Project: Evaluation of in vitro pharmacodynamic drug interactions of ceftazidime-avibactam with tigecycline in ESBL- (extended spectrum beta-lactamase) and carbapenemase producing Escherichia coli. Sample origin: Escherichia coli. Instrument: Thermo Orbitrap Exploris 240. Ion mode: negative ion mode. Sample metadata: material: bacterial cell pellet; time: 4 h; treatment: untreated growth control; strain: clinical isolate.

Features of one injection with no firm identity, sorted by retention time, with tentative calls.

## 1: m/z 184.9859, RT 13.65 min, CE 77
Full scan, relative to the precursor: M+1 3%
100.502  8, 96.970  20 <H2O4P->, 78.959  100 <O3P->, 55.848  9, 55.618  10, 48.895  8
Annotation: C3H6O7P-; most likely C3H7O7P as [M-H]-. No structure assigned. (p = 0.99).
Structure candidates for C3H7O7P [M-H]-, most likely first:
- 3-phosphoglyceric acid, O=C(O)C(O)COP(=O)(O)O, p=0.30
- 2-phosphoglyceric acid, O=C(O)C(CO)OP(=O)(O)O, p=0.25
- phosphono 2,3-dihydroxypropanoate, O=C(OP(=O)(O)O)C(O)CO, p=0.07
- something else, p=0.38

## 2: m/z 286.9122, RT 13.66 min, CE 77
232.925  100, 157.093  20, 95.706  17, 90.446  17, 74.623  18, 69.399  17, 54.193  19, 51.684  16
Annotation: Likely inorganic or metal-containing ion. This scan alone may not settle the call. (p = 0.78)

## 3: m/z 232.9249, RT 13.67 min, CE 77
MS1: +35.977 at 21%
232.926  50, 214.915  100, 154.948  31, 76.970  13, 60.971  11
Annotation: Likely inorganic or metal-containing ion. (p = 0.80)

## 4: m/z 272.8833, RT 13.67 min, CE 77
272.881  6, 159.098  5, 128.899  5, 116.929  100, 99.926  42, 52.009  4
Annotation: Likely inorganic or metal-containing ion. (p = 0.65)

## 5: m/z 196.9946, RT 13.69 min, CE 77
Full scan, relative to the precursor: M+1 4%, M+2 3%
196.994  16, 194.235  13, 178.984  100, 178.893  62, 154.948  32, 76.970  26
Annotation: Likely inorganic or metal-containing ion. (p = 0.80)

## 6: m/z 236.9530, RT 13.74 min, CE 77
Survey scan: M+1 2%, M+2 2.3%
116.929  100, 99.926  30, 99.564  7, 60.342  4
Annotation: Likely inorganic or metal-containing ion. This scan alone may not settle the call. (p = 0.78)

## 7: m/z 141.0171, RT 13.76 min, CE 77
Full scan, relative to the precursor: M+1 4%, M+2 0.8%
59.014  100 <C2H3O2->
Annotation: Ion formula probably C4H6NaO4-. Another ion of the same compound would help confirm this. (p = 0.84)

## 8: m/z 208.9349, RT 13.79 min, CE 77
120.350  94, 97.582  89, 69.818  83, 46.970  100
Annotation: Ion formula probably C2H6ClO5S2-. Another ion of the same compound would help confirm this. Some main peaks are unassigned, so the spectrum may be mixed.

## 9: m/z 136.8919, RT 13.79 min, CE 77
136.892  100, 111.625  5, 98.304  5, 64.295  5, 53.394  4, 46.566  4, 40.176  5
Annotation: Likely inorganic or metal-containing ion. This scan alone may not settle the call. (p = 0.78) The spectrum may be mixed.

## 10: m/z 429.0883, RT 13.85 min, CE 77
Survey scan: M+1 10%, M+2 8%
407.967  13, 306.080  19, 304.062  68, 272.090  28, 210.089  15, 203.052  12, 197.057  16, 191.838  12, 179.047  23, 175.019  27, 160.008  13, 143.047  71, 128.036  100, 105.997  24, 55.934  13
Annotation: No formula scored well. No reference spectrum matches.

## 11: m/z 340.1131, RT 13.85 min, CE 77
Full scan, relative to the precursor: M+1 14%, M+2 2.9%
311.532  5, 254.398  5, 211.070  100 <C7H12N2NaO4->, 145.023  5 <C2H6N2NaO4->, 79.512  6, 70.103  5, 68.381  5, 58.521  5
Annotation: Tentatively gamma-glutamyl-meso-diaminopimelic acid, NC(CCCC(NC(=O)CCC(N)C(=O)O)C(=O)O)C(=O)O (C12H21N3O7, [M+Na-2H]-). Another ion of the same compound would help confirm this. (p = 0.61)

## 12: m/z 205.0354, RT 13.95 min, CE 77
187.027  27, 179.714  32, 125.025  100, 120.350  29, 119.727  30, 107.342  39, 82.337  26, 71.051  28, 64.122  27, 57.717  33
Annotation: C7H9O7-; most likely C7H10O7 as [M-H]-. No structure assigned. Some main peaks are unassigned, so the spectrum may be mixed.

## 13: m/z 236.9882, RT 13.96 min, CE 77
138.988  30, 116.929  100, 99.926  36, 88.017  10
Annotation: Likely inorganic or metal-containing ion. (p = 0.80) The spectrum may be mixed.

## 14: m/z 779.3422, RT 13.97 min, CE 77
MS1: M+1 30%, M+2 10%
755.856  15, 498.017  16, 389.167  60, 371.155  18, 189.088  100 <C7H13N2O4->, 146.987  15, 128.072  21 <C6H10NO2->, 128.036  36 <C5H6NO3->
Annotation: Ion formula probably C30H51N8O16-. (p = 0.81)

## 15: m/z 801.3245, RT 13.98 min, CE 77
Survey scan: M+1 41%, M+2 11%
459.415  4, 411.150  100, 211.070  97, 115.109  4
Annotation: Ion formula probably C30H50N8NaO16-. Another ion of the same compound would help confirm this. (p = 0.79)

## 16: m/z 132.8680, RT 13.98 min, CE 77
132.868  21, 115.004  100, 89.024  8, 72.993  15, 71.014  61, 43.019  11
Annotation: No formula scored well. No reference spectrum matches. The spectrum may be mixed.

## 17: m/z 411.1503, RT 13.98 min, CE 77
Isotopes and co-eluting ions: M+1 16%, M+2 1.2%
411.150  37 <precursor>, 211.070  100 <C7H12N2NaO4->
Annotation: [M+Na-2H]- of C15H26N4O8; probably alanyl-gamma-glutamyl-meso-diaminopimelic acid, CC(N)C(=O)NC(CCC(=O)NC(CCCC(N)C(=O)O)C(=O)O)C(=O)O or a near isomer. Another ion of the same compound would help confirm this. (p = 0.70)

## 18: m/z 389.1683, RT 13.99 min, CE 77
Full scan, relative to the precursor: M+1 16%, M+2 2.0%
389.168  19 <precursor>, 371.158  15 <C15H23N4O7->, 282.110  5 <C12H16N3O5->, 199.073  15 <C8H11N2O4->, 189.088  100 <C7H13N2O4->, 172.062  4 <C7H10NO4->, 171.078  9 <C7H11N2O3->, 155.083  5 <C7H11N2O2->, 145.099  8 <C6H13N2O2->, 128.072  22 <C6H10NO2->, 128.035  22 <C5H6NO3->, 127.088  5 <C6H11N2O->, 88.041  9 <C3H6NO2->
Annotation: [M-H]- of C15H26N4O8; probably alanyl-gamma-glutamyl-meso-diaminopimelic acid, CC(N)C(=O)NC(CCC(=O)NC(CCCC(N)C(=O)O)C(=O)O)C(=O)O or a near isomer. (p = 0.74).
Structure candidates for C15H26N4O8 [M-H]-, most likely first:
- alanyl-gamma-glutamyl-meso-diaminopimelic acid, CC(N)C(=O)NC(CCC(=O)NC(CCCC(N)C(=O)O)C(=O)O)C(=O)O, p=0.74
- CC(N)C(=O)NC(CCC(=O)O)C(=O)NC(CCCC(N)C(=O)O)C(=O)O, p=0.05
- something else, p=0.21

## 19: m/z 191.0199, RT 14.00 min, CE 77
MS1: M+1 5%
191.022  8 <precursor>, 156.926  6, 152.918  6, 129.019  9 <C5H5O4->, 111.009  100 <C5H3O3->, 87.009  75 <C3H3O3->, 85.030  45 <C4H5O2->, 77.051  7, 51.908  7
Annotation: [M-H]- of C6H8O7; probably Citric acid, O=C(O)CC(O)(CC(=O)O)C(=O)O or a near isomer. Class: Carboxylic acids and derivatives. (p = 0.82).
Structure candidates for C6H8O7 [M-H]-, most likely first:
- Citric acid, O=C(O)CC(O)(CC(=O)O)C(=O)O, p=0.47
- something else, p=0.53

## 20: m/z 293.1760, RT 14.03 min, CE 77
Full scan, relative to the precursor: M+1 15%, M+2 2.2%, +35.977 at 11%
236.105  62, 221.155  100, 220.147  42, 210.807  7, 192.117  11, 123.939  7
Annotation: Ranked ion formulas (unconfirmed): C17H25O4-, score 0.90. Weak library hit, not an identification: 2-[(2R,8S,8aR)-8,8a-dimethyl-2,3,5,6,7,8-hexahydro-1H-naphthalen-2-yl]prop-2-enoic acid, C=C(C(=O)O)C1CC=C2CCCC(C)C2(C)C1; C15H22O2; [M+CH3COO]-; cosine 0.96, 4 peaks.

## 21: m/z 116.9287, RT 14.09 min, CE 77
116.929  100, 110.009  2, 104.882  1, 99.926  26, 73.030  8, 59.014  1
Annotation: No formula scored well. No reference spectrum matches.

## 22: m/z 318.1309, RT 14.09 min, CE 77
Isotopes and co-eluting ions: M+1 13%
300.494  23, 190.314  27, 189.089  100 <C7H13N2O4->, 180.527  23, 132.908  30, 128.036  75 <C5H6NO3->, 85.452  25, 85.368  26
Annotation: C12H20N3O7-; most likely C12H21N3O7 as [M-H]-. No structure assigned. (p = 0.83).
Structure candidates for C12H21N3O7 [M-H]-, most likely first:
- gamma-glutamyl-meso-diaminopimelic acid, NC(CCCC(NC(=O)CCC(N)C(=O)O)C(=O)O)C(=O)O, p=0.40
- Thr-Ala-Glu, CC(NC(=O)C(N)C(C)O)C(=O)NC(CCC(=O)O)C(=O)O, p=0.06
- something else, p=0.54
